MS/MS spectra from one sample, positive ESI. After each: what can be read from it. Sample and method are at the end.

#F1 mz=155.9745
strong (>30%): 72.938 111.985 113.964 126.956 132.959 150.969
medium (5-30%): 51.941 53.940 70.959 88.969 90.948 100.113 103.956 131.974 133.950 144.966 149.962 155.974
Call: Reads as inorganic or metal-containing ion. Confidence 0.80. tR 7.3 min.

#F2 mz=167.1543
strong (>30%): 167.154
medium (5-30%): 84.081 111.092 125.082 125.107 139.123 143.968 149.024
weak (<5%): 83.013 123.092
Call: Losses from the precursor: C2H4 to 139.123, C3H6 to 125.107, C4H8 to 111.092. Small ions: 84.081 C5H10N+. Possible markers: 84.081 (lysine or pipecolate immonium). tR 7.3 min.

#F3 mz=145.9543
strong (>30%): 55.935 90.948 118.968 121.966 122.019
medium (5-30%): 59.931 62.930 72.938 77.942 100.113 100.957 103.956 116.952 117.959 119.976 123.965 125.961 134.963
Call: Reads as inorganic or metal-containing ion. Confidence 0.80. tR 7.5 min.

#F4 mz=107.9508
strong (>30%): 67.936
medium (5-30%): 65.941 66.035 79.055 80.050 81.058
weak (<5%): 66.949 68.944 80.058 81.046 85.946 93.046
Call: Reads as inorganic or metal-containing ion. Confidence 0.80. tR 7.5 min.

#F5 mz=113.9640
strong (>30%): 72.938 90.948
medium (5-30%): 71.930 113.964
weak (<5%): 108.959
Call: Reads as inorganic or metal-containing ion. Confidence 0.80. tR 7.5 min.

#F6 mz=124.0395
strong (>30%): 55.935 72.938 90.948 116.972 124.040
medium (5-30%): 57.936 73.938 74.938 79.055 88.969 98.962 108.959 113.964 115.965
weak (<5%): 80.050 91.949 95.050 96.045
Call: Reads as inorganic or metal-containing ion. Confidence 0.80. tR 7.6 min.

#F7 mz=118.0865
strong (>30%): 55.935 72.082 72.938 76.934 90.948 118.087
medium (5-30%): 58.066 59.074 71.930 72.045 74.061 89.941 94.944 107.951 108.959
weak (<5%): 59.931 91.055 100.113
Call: Best ion formula, uncertain: C5H12NO2+. Much of the strong signal is not assigned to this ion. tR 7.6 min.

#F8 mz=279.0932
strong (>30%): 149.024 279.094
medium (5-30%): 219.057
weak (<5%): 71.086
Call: Ion formula C18H16OP+; adduct and structure open. This scan alone may not settle the call. tR 7.7 min.

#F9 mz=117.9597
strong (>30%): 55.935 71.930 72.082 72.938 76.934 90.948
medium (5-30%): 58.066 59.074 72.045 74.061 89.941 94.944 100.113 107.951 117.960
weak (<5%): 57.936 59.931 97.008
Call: Reads as inorganic or metal-containing ion. Confidence 0.80. tR 7.9 min.

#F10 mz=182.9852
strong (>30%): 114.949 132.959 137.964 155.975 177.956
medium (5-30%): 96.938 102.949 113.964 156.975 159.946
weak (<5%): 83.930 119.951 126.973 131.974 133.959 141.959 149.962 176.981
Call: Reads as inorganic or metal-containing ion. Confidence 0.80. tR 7.9 min.

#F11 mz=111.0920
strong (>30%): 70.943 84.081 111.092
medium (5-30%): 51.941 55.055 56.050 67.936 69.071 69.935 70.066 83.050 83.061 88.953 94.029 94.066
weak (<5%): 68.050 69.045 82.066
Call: Ion formula C6H11N2+; adduct and structure open. tR 8.0 min.

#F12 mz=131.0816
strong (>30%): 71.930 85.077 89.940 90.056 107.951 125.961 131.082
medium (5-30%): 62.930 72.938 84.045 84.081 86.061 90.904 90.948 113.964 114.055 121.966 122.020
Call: Best ion formula, uncertain: C5H11N2O2+. Much of the strong signal is not assigned to this ion. tR 8.1 min.

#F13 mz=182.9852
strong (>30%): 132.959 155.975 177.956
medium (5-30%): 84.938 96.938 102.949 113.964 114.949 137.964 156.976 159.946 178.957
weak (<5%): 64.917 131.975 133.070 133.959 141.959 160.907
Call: Reads as inorganic or metal-containing ion. Confidence 0.80. tR 8.4 min.

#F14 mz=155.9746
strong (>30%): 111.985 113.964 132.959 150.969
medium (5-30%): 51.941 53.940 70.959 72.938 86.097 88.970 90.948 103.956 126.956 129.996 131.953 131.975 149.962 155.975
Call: Reads as inorganic or metal-containing ion. Confidence 0.80. tR 8.5 min.

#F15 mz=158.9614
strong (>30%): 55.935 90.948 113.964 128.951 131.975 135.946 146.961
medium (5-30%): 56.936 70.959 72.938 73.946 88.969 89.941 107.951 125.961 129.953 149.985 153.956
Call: Reads as inorganic or metal-containing ion. Confidence 0.80. tR 8.6 min.

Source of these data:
MS platform: Q Exactive
This injection: run type: blank
Study: samples run for paper
